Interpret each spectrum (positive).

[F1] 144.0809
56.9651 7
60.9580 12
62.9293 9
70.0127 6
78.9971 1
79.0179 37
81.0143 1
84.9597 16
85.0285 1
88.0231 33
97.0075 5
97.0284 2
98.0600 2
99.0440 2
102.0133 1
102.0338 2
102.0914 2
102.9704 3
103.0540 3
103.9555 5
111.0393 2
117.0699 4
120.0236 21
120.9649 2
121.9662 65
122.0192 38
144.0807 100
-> Best ion formula, uncertain: C10H10N+. Another ion of the same compound would help confirm this. Much of the strong signal is not assigned to this ion. Eluted at 4.1 min.

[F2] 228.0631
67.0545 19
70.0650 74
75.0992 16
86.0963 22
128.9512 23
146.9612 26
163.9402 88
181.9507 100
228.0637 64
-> By mass alone: 86.0963 C5H12N+, 70.0650 C4H8N+, 67.0545 C5H7+. No formula scored well. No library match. Eluted at 4.1 min.

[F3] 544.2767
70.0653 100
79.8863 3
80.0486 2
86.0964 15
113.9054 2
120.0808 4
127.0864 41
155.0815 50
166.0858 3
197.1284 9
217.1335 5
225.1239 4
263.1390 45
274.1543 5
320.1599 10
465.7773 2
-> Best ion formula, uncertain: C27H38N5O7+. (p = 0.78). Eluted at 4.1 min.
Peaks: 70.0653 C4H8N+; 86.0964 C5H12N+; 120.0808 C8H10N+; 127.0864 C6H11N2O+; 155.0815 C7H11N2O2+; 197.1284 C10H17N2O2+; 217.1335 C13H17N2O+; 263.1390 C14H19N2O3+; 274.1543 C15H20N3O2+; 320.1599 C16H22N3O4+

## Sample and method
Source given for the study: Mammalia
Acquired on: Q Exactive
Preparation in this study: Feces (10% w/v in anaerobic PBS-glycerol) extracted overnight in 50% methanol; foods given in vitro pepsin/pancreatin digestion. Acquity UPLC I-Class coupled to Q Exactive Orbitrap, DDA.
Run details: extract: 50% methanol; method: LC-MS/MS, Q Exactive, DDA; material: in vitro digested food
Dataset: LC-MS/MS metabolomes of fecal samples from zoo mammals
